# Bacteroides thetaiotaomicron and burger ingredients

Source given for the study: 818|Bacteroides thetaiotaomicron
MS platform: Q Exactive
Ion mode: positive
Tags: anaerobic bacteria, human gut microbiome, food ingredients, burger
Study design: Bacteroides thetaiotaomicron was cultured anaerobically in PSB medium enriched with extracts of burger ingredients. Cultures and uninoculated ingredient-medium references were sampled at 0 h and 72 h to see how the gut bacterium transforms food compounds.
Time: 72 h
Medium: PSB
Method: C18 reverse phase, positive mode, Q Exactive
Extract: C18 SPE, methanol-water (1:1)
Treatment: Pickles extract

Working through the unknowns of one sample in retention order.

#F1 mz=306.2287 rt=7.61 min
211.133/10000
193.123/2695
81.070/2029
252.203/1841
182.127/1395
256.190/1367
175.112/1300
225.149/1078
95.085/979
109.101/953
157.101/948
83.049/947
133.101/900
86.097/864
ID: C15H32NO5+; most likely C15H28O5 as [M+NH4]+. No structure assigned. A better scan would help confirm this. (p = 0.75).
Peak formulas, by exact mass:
225.149 C13H21O3+ loss of C2H11NO2
211.133 C12H19O3+ loss of C3H13NO2
193.123 C12H17O2+
175.112 C12H15O+
157.101 C12H13+
133.101 C10H13+
109.101 C8H13+
95.085 C7H11+
83.049 C5H7O+
81.070 C6H9+

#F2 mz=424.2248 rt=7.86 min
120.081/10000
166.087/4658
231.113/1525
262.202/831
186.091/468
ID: By mass alone: 120.081 C8H10N+. Ranked ion formulas (unconfirmed): C19H35N3NaO4S+ (95% of fragment height); C24H30N3O4+ (90% of fragment height). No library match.

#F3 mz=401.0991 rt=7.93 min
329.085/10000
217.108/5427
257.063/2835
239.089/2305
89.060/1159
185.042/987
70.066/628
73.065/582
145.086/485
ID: By mass alone: 89.060 C4H9O2+, 73.065 C4H9O+, 70.066 C4H8N+. Formula: undetermined. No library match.

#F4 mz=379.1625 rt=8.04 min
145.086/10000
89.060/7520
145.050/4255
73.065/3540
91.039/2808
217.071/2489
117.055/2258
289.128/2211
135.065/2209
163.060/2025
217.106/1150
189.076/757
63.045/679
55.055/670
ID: By mass alone: 145.086 C7H13O3+, 145.050 C6H9O4+, 135.065 C5H11O4+, 117.055 C5H9O3+, 91.039 C3H7O3+, 89.060 C4H9O2+, 73.065 C4H9O+, 63.045 C2H7O2+, 55.055 C4H7+. Ranked ion formulas (unconfirmed): C17H23N4O6+ (97% of fragment height). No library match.

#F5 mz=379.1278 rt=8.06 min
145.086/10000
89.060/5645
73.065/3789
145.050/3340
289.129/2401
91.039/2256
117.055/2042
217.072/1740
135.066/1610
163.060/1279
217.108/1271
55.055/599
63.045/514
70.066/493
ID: By mass alone: 163.060 C6H11O5+, 145.086 C7H13O3+, 145.050 C6H9O4+, 135.066 C5H11O4+, 117.055 C5H9O3+, 91.039 C3H7O3+, 89.060 C4H9O2+, 73.065 C4H9O+, 63.045 C2H7O2+, 55.055 C4H7+. Formula: undetermined. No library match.

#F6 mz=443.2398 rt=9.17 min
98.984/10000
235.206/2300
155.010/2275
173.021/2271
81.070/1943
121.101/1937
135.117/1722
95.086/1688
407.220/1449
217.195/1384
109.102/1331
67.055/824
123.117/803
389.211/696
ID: C19H40O9P+; most likely C19H39O9P as [M+H]+. No structure assigned. Class: Glycerophospholipids. (p = 0.89).
Peak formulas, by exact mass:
407.220 C19H36O7P+ loss of 2 H2O
235.206 C16H27O+
217.195 C16H25+
173.021 C3H10O6P+
155.010 C3H8O5P+
135.117 C10H15+
123.117 C9H15+
121.101 C9H13+
109.102 C8H13+
98.984 H4O4P+
95.086 C7H11+
81.070 C6H9+
67.055 C5H7+

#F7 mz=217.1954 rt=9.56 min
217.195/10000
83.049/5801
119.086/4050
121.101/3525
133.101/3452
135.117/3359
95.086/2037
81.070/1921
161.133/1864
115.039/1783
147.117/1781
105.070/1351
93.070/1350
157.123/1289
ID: Ion formula C16H25+; adduct and structure open. (p = 0.91).
Peak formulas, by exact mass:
217.195 precursor
161.133 C12H17+ loss of C4H8
147.117 C11H15+ loss of C5H10
135.117 C10H15+ loss of C6H10
133.101 C10H13+ loss of C6H12
121.101 C9H13+ loss of C7H12
119.086 C9H11+ loss of C7H14
105.070 C8H9+
95.086 C7H11+
93.070 C7H9+
81.070 C6H9+

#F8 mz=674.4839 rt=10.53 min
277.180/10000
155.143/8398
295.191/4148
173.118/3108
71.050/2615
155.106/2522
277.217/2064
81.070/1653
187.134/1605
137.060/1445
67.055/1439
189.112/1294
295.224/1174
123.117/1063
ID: Ranked ion formulas (unconfirmed): C36H68NO10+ (87% of fragment height). The first would be C36H64O10 as [M+NH4]+. If C36H68NO10+: fragment formulas: 295.191 C17H27O4+, 277.217 C18H29O2+, 277.180 C17H25O3+, 189.112 C9H17O4+, 187.134 C10H19O3+, 173.118 C9H17O3+, 155.143 C10H19O+, 155.106 C9H15O2+, 137.060 C8H9O2+, 123.117 C9H15+, 81.070 C6H9+, 71.050 C4H7O+, 67.055 C5H7+. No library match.
